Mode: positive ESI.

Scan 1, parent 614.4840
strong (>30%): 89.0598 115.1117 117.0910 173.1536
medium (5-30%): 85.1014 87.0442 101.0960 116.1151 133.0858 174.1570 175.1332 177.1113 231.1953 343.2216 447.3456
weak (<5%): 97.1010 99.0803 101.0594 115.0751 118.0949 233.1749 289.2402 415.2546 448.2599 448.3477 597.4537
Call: By mass alone: 89.0598 C4H9O2+, 87.0442 C4H7O2+, 85.1014 C6H13+. Often a marker: 89.0598 (polyethylene glycol unit); isomers are possible. It comes off at 643 s.

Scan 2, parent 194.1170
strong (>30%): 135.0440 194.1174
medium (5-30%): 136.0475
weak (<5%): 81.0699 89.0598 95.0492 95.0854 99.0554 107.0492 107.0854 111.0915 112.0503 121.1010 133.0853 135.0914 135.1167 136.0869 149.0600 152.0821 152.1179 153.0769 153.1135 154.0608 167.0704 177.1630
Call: By mass alone: 89.0598 C4H9O2+. It comes off at 639 s.

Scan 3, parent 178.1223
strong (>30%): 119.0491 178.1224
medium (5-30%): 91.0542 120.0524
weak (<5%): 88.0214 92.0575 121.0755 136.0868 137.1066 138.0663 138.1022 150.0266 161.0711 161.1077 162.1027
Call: By mass alone: 91.0542 C7H7+. Often a marker: 91.0542 (benzyl or tropylium); isomers are possible. It comes off at 641 s.

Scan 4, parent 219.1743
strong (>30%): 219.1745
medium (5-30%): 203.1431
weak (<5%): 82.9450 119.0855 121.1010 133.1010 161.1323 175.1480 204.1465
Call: By mass alone: 161.1323 C12H17+, 121.1010 C9H13+, 119.0855 C9H11+. It comes off at 633 s.

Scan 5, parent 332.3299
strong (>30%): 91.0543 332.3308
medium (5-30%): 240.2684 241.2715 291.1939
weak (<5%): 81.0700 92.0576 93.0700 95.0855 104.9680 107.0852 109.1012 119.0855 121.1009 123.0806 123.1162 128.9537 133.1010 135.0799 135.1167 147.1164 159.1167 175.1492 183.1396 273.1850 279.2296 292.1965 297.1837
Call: By mass alone: 91.0543 C7H7+. Often a marker: 91.0543 (benzyl or tropylium); isomers are possible. It comes off at 628 s.

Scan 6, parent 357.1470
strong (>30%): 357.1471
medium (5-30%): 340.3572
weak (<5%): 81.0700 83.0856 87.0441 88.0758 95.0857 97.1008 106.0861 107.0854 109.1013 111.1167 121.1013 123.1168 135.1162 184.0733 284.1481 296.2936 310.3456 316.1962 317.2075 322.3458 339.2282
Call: By mass alone: 135.1162 C10H15+, 123.1168 C9H15+, 121.1013 C9H13+, 111.1167 C8H15+, 109.1013 C8H13+, 107.0854 C8H11+, 106.0861 C4H12NO2+, 97.1008 C7H13+, 95.0857 C7H11+, 88.0758 C4H10NO+, 87.0441 C4H7O2+, 83.0856 C6H11+, 81.0700 C6H9+. It comes off at 635 s.

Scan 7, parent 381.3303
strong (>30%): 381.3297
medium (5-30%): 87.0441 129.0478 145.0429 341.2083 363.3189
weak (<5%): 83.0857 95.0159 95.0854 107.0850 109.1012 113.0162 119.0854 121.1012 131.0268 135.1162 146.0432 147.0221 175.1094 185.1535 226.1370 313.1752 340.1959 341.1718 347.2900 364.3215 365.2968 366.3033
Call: By mass alone: 109.1012 C8H13+, 95.0854 C7H11+, 87.0441 C4H7O2+. It comes off at 623 s.

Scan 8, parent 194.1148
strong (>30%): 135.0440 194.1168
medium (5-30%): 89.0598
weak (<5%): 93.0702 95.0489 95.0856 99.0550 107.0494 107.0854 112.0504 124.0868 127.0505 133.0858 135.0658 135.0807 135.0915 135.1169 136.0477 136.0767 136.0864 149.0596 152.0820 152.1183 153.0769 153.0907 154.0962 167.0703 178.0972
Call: By mass alone: 136.0864 C7H10N3+, 135.0915 C8H11N2+, 89.0598 C4H9O2+. Often a marker: 89.0598 (polyethylene glycol unit); isomers are possible. It comes off at 646 s.

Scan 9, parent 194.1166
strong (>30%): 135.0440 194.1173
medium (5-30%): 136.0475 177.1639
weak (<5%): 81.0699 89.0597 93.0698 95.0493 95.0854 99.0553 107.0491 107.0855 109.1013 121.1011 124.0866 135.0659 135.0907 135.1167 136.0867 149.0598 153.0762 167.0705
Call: By mass alone: 121.1011 C9H13+, 95.0854 C7H11+. It comes off at 632 s.

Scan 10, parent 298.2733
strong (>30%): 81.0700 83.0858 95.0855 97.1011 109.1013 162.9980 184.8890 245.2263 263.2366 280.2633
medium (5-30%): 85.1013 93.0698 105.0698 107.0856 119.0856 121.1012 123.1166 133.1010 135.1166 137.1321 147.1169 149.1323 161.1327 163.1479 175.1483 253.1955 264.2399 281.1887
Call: By mass alone: 137.1321 C10H17+, 123.1166 C9H15+, 109.1013 C8H13+, 97.1011 C7H13+, 95.0855 C7H11+, 93.0698 C7H9+, 85.1013 C6H13+, 83.0858 C6H11+, 81.0700 C6H9+. It comes off at 635 s.

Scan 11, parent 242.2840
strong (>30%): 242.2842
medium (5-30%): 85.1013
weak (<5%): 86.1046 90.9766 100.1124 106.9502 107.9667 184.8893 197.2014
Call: By mass alone: 85.1013 C6H13+. It comes off at 644 s.

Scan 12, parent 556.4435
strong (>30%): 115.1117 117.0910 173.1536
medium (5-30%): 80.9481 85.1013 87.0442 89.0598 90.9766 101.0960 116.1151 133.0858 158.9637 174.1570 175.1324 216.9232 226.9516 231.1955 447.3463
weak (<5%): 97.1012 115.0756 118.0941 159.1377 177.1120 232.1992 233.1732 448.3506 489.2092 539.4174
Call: By mass alone: 89.0598 C4H9O2+, 87.0442 C4H7O2+, 85.1013 C6H13+. It comes off at 630 s.

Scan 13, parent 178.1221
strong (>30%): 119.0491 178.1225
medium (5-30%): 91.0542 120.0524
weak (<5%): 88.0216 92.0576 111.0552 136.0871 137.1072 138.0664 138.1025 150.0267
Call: By mass alone: 91.0542 C7H7+. Often a marker: 91.0542 (benzyl or tropylium); isomers are possible. It comes off at 631 s.

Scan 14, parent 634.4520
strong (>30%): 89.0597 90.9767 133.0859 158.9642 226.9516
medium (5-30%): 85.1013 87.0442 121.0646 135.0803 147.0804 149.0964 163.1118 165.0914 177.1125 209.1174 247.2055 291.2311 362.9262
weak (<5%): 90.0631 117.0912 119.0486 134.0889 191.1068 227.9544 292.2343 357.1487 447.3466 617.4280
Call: By mass alone: 149.0964 C10H13O+, 89.0597 C4H9O2+, 87.0442 C4H7O2+, 85.1013 C6H13+. Often a marker: 89.0597 (polyethylene glycol unit); isomers are possible. It comes off at 643 s.

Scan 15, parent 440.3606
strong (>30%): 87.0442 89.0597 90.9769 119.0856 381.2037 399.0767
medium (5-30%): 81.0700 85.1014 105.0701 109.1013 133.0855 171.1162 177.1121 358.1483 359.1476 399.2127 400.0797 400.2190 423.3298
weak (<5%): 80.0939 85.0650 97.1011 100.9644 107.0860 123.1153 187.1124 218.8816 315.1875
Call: By mass alone: 171.1162 C13H15+, 119.0856 C9H11+, 109.1013 C8H13+, 105.0701 C8H9+, 89.0597 C4H9O2+, 87.0442 C4H7O2+, 85.1014 C6H13+, 81.0700 C6H9+. Often a marker: 89.0597 (polyethylene glycol unit); isomers are possible. It comes off at 620 s.

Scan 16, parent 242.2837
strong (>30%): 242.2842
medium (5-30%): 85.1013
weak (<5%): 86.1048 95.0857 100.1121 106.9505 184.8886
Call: By mass alone: 85.1013 C6H13+. It comes off at 638 s.

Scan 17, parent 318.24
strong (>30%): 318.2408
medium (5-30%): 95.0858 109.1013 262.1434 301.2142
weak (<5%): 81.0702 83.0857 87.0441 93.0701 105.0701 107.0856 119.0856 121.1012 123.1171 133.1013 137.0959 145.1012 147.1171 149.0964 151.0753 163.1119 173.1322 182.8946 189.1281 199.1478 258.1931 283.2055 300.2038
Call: By mass alone: 123.1171 C9H15+, 121.1012 C9H13+, 109.1013 C8H13+, 107.0856 C8H11+, 105.0701 C8H9+, 95.0858 C7H11+, 93.0701 C7H9+, 87.0441 C4H7O2+, 83.0857 C6H11+, 81.0702 C6H9+. It comes off at 624 s.

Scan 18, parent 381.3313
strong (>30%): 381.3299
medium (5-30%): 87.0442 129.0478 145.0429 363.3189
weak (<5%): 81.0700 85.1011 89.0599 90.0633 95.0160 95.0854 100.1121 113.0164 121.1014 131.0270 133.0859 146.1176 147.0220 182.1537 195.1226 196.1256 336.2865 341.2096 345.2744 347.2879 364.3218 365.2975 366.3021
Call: By mass alone: 100.1121 C6H14N+, 89.0599 C4H9O2+, 87.0442 C4H7O2+. It comes off at 639 s.

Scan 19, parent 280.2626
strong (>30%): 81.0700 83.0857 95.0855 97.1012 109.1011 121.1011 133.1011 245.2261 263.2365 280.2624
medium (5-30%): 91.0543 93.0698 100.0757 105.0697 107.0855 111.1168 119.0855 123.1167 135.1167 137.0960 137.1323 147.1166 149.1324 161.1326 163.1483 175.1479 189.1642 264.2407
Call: By mass alone: 163.1483 C12H19+, 149.1324 C11H17+, 137.1323 C10H17+, 135.1167 C10H15+, 123.1167 C9H15+, 121.1011 C9H13+, 111.1168 C8H15+, 109.1011 C8H13+, 107.0855 C8H11+, 97.1012 C7H13+, 95.0855 C7H11+, 93.0698 C7H9+, 83.0857 C6H11+, 81.0700 C6H9+. It comes off at 628 s.

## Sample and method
Source given for the study: environmental samples
Acquired on: Q Exactive
Preparation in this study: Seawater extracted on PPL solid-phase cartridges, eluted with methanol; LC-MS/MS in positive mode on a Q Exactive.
Extract: PPL solid-phase extraction
Material: seawater dissolved organic matter
Method: positive mode
Dataset: Marine DOM Hawaii K-Bay Survey
